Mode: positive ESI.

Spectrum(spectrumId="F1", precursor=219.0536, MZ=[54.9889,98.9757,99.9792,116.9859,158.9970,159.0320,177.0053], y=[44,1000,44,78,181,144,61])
Reads as metal adduct ion. RT = 9.6 min

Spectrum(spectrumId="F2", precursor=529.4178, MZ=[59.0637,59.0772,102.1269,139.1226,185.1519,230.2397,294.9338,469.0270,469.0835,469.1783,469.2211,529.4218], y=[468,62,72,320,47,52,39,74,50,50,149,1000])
Small ions: 139.1226 C8H15N2+, 102.1269 C6H16N+. Formula: undetermined. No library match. RT = 9.7 min

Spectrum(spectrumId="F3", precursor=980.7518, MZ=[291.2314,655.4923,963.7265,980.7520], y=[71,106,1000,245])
Best ion formula, uncertain: C58H103NNaO9+. Another ion of the same compound would help confirm this. RT = 9.7 min.
Peak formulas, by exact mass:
- 963.7265 C58H100NaO9+ (NH3 lost)
- 980.7520 C58H103NNaO9+ precursor

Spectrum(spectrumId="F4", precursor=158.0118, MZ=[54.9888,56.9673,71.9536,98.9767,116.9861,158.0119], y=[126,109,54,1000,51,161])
Reads as inorganic or metal-containing ion. RT = 9.7 min

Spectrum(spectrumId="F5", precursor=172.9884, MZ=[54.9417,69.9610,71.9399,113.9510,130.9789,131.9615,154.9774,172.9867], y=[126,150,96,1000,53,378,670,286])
Reads as inorganic or metal-containing ion. RT = 9.7 min

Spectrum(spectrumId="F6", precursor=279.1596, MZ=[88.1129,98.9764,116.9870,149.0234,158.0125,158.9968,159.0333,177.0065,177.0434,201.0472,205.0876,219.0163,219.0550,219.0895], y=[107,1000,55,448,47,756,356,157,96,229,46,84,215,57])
Probably not a sample metabolite as such: calcium adduct ion, CaC10H27N2O4+. RT = 9.7 min

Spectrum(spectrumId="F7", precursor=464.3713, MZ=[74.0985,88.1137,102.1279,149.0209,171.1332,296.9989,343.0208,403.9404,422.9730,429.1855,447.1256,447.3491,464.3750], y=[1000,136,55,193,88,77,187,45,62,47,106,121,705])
Best ion formula, uncertain: C28H50NO4+. A better scan would help confirm this. Some main peaks are unassigned, so the spectrum may be mixed. RT = 9.7 min

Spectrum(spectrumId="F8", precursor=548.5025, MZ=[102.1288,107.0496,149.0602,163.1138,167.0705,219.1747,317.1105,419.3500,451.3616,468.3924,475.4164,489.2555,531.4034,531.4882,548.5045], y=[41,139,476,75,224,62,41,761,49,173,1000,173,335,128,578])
[M+NH4]+ of C35H62O3; probably Irganox 1076, CCCCCCCCCCCCCCCCCCOC(=O)CCc1cc(C(C)(C)C)c(O)c(C(C)(C)C)c1 or a near isomer. RT = 9.7 min.
Peak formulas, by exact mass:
- 107.0496 C7H7O+
- 149.0602 C9H9O2+
- 167.0705 C9H11O3+
- 219.1747 C15H23O+
- 419.3500 C27H47O3+ (C8H19N lost)
- 475.4164 C31H55O3+ (C4H11N lost)
- 548.5045 C35H66NO3+ precursor
Ranked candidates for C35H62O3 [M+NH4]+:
- Irganox 1076, CCCCCCCCCCCCCCCCCCOC(=O)CCc1cc(C(C)(C)C)c(O)c(C(C)(C)C)c1 (0.27)
- octadecyl 3-(2,3-ditert-butyl-4-hydroxyphenyl)propanoate, CCCCCCCCCCCCCCCCCCOC(=O)CCc1ccc(O)c(C(C)(C)C)c1C(C)(C)C (0.06)
- CC(C)CCCCCCCCCCCCCCCOC(=O)CCc1cc(C(C)(C)C)c(O)c(C(C)(C)C)c1 (0.05)
- octadecyl 3-(2,6-ditert-butyl-4-hydroxyphenyl)propanoate, CCCCCCCCCCCCCCCCCCOC(=O)CCc1c(C(C)(C)C)cc(O)cc1C(C)(C)C (0.05)
- octadecyl 3-(2,5-ditert-butyl-4-hydroxyphenyl)propanoate, CCCCCCCCCCCCCCCCCCOC(=O)CCc1cc(C(C)(C)C)c(O)cc1C(C)(C)C (0.04)
- something else (0.53)

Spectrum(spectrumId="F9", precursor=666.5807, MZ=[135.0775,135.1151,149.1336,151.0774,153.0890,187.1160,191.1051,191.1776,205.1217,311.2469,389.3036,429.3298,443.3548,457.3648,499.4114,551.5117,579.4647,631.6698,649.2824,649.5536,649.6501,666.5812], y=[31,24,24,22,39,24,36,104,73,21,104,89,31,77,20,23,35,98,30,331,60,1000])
Losses from the precursor: NH3 to 649.5536. Small ions: 149.1336 C11H17+. Formula: undetermined. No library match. RT = 9.9 min

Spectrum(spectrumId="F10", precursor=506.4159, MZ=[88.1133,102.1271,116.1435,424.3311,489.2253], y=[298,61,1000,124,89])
Small ions: 116.1435 C7H18N+, 102.1271 C6H16N+. Formula: undetermined. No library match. RT = 9.9 min

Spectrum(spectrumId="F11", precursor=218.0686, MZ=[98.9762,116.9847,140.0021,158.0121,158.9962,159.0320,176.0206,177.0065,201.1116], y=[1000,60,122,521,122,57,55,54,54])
Probably not a sample metabolite as such: calcium adduct ion, CaC7H16NO4+. RT = 9.9 min

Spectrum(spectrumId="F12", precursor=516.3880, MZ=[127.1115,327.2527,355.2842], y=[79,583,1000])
Candidate ion formulas, none certain: C28H54NO7+ (94% of fragment height). If C28H54NO7+: fragments: 355.2842 C21H39O4+, 327.2527 C19H35O4+, 127.1115 C8H15O+. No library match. RT = 9.9 min

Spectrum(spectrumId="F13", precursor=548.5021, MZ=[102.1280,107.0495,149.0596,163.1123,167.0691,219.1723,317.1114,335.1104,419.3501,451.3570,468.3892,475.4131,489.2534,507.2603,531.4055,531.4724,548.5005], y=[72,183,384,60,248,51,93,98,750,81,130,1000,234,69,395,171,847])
[M+NH4]+ of C35H62O3; a weak lead is Irganox 1076, CCCCCCCCCCCCCCCCCCOC(=O)CCc1cc(C(C)(C)C)c(O)c(C(C)(C)C)c1 or something close to it. A better scan would help confirm this. RT = 10.1 min.
Peak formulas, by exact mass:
- 107.0495 C7H7O+
- 149.0596 C9H9O2+
- 163.1123 C11H15O+
- 419.3501 C27H47O3+ (C8H19N lost)
- 475.4131 C31H55O3+ (C4H11N lost)
- 548.5005 C35H66NO3+ precursor
Ranked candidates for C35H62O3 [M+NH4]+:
- Irganox 1076, CCCCCCCCCCCCCCCCCCOC(=O)CCc1cc(C(C)(C)C)c(O)c(C(C)(C)C)c1 (0.70)
- octadecyl 3-(2,3-ditert-butyl-4-hydroxyphenyl)propanoate, CCCCCCCCCCCCCCCCCCOC(=O)CCc1ccc(O)c(C(C)(C)C)c1C(C)(C)C (0.03)
- something else (0.27)

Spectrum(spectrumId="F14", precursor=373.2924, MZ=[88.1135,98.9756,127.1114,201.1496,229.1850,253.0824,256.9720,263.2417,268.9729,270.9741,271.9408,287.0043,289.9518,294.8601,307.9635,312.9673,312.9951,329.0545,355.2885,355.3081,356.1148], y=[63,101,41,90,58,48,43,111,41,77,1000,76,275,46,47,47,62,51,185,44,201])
Best ion formula, uncertain: C21H41O5+. Some main peaks are unassigned, so the spectrum may be mixed. RT = 10.2 min

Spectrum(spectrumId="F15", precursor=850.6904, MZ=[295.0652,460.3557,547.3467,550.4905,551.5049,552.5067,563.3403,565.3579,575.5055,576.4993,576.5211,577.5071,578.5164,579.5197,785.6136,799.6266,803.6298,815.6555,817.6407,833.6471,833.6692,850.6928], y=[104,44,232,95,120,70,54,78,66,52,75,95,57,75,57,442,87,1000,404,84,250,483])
Losses from the precursor: NH3 to 833.6692, H2O + NH3 to 815.6555. Formula: undetermined. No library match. RT = 10.4 min

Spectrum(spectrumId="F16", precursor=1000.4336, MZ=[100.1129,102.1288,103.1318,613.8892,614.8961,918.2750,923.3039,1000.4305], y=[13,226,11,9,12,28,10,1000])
Small ions: 102.1288 C6H16N+, 100.1129 C6H14N+. Formula: undetermined. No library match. RT = 10.5 min

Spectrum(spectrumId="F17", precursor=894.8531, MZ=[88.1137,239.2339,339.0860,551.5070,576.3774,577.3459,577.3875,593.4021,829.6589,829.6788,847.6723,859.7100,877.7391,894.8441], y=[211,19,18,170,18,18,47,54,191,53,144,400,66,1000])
Best ion formula, uncertain: C56H112NO6+. A better scan would help confirm this. RT = 10.5 min

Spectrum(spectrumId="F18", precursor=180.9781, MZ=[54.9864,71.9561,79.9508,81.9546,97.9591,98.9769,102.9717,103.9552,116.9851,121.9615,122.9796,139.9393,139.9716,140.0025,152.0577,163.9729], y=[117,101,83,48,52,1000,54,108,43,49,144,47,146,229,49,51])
Reads as inorganic or metal-containing ion. RT = 10.7 min

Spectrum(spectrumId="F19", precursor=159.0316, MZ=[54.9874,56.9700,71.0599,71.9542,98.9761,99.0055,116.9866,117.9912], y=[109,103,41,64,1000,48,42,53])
Reads as inorganic or metal-containing ion. RT = 10.7 min

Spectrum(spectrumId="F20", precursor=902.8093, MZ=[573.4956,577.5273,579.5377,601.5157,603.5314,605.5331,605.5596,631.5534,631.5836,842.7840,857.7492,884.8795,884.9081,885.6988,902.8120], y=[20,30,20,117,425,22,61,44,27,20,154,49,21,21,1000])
Best ion formula, uncertain: C57H108NO6+. A better scan would help confirm this. RT = 10.7 min

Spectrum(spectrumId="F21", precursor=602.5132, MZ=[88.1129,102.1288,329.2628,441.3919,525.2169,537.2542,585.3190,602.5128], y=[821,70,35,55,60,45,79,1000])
Small ions: 102.1288 C6H16N+, 88.1129 C5H14N+. Formula: undetermined. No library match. RT = 10.9 min

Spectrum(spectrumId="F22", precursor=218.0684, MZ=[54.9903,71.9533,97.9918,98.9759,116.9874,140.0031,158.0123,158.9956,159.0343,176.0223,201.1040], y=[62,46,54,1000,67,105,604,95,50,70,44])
Probably not a sample metabolite as such: calcium adduct ion, CaC7H16NO4+. RT = 11.1 min

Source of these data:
Sample origin: Homo sapiens
Material: vitreous body
Clinical group: retinal detachment
Method: positive mode
Data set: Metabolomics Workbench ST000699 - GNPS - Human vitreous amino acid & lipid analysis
Keywords: Metabolomics Workbench, ST000699, MS analysis
Repository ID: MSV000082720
